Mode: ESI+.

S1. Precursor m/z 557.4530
strong (>30%): 89.060 142.159 [C9H20N+] 170.118 [C9H16NO2+] 172.133 [C9H18NO2+] 202.144 [C10H20NO3+] 512.395 [C29H54NO6+ (C2H7N lost)]
medium (5-30%): 81.070 [C6H9+] 85.101 [C6H13+] 90.063 95.086 [C7H11+] 97.101 [C7H13+] 107.086 [C8H11+] 121.101 [C9H13+] 125.096 [C8H13O+] 133.086 135.081 [C9H11O+] 140.107 [C8H14NO+] 141.127 [C9H17O+] 153.091 [C9H13O2+] 183.138 [C11H19O2+] 203.128 [C10H19O4+] 233.227 [C17H29+] 261.221 [C18H29O+] 279.232 [C18H31O2+] 294.243 [C18H32NO2+] 311.258 [C19H35O3+] 326.269 [C19H36NO3+] 356.244 [C19H34NO5+]
What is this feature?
Ion formula C31H61N2O6+; adduct and structure open. This scan alone may not settle the call. Retention time: 10.8 min.

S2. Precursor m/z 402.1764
strong (>30%): 275.091 [C15H15O5+] 293.102 [C15H17O6+] 303.086 [C16H15O6+ (C2H13NO3 lost)] 303.122 [C17H19O5+ (CH9NO4 lost)] 321.097 [C16H17O7+ (C2H11NO2 lost)] 339.108 [C16H19O8+ (C2H9NO lost)] 349.092 349.129 [C18H21O7+ (2 H2O + NH3 lost)] 367.102 367.140 [C18H23O8+ (H2O + NH3 lost)] 385.108
medium (5-30%): 83.049 [C5H7O+] 201.091 [C13H13O2+] 203.107 [C13H15O2+] 213.091 [C14H13O2+] 231.101 243.101 [C15H15O3+] 247.096 257.080 [C15H13O4+] 257.117 [C16H17O3+] 259.097 [C15H15O4+] 261.075 277.106 [C15H17O5+] 285.112 [C17H17O4+] 307.080 [C15H15O7+ (C3H13NO2 lost)] 321.133 [C17H21O6+ (CH7NO3 lost)] 331.081 331.117 [C18H19O6+ (H9NO3 lost)]
Identity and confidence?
C18H28NO9+; most likely C18H24O9 as [M+NH4]+. No structure assigned. Retention time: 2.8 min.

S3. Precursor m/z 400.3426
strong (>30%): 385.076
medium (5-30%): 81.070 [C6H9+] 95.086 [C7H11+] 97.101 [C7H13+] 107.085 [C8H11+] 109.102 [C8H13+] 111.117 [C8H15+] 121.102 [C9H13+] 123.117 [C9H15+] 135.117 [C10H15+] 287.274 [C21H35+] 291.268 [C20H35O+] 305.283 [C21H37O+ (C2H9NO3 lost)] 315.270 [C22H35O+ (CH11NO3 lost)] 333.280 [C22H37O2+ (CH9NO2 lost)] 351.290 [C22H39O3+ (CH7NO lost)] 370.050
weak (<5%): 83.086 [C6H11+] 85.065 93.070 [C7H9+] 149.133 163.148 [C12H19+] 205.196 306.156 321.183 342.057 358.087
What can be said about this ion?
C23H46NO4+; most likely C23H42O4 as [M+NH4]+. No structure assigned. Retention time: 11.1 min.

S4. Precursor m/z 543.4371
strong (>30%): 142.159 [C9H20N+] 170.118 [C9H16NO2+] 186.149 [C10H20NO2+] 202.143 [C10H20NO3+] 279.231 [C18H31O2+] 512.394 [C29H54NO6+ (CH5N lost)]
medium (5-30%): 95.086 [C7H11+] 97.101 [C7H13+] 107.086 [C8H11+] 109.101 [C8H13+] 125.096 [C8H13O+] 128.143 [C8H18N+] 153.091 [C9H13O2+] 154.123 [C9H16NO+] 169.122 [C10H17O2+] 311.257 338.231 370.259 [C20H36NO5+]
weak (<5%): 81.070 83.086 [C6H11+] 93.070 [C7H9+] 121.102 [C9H13+] 135.081 203.128 [C10H19O4+] 233.227 [C17H29+] 243.210 261.223 297.242 [C18H33O3+]
What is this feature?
Tentative composition C30H59N2O6+. Retention time: 10.8 min.

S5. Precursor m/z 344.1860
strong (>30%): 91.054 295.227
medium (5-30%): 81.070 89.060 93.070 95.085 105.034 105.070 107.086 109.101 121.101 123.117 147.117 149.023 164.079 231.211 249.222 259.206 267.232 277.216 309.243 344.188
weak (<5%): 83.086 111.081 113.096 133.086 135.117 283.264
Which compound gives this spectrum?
Tentative composition C20H26NO4+. Retention time: 10.5 min.

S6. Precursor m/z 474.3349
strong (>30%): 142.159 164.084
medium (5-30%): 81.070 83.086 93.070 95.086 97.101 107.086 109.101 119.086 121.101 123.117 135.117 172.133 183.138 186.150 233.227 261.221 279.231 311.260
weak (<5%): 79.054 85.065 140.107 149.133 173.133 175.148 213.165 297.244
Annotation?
By mass alone: 172.133 C9H18NO2+, 142.159 C9H20N+, 135.117 C10H15+, 123.117 C9H15+, 121.101 C9H13+, 119.086 C9H11+, 109.101 C8H13+, 107.086 C8H11+, 97.101 C7H13+, 95.086 C7H11+, 93.070 C7H9+, 83.086 C6H11+, 81.070 C6H9+. Tentative formulas, best first: C25H49NO5P+ 0.32; C32H44NO2+ 0.12. Retention time: 10.9 min.

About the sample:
Source given for the study: environmental samples
Mass spectrometer: Q Exactive
Study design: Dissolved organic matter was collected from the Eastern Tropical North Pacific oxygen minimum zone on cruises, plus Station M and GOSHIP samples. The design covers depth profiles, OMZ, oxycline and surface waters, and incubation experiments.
Extract: solid phase extraction (PPL), methanol
Material: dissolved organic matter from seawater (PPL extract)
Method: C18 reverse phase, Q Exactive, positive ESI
Project: Lab ETNP 2017 and 2018
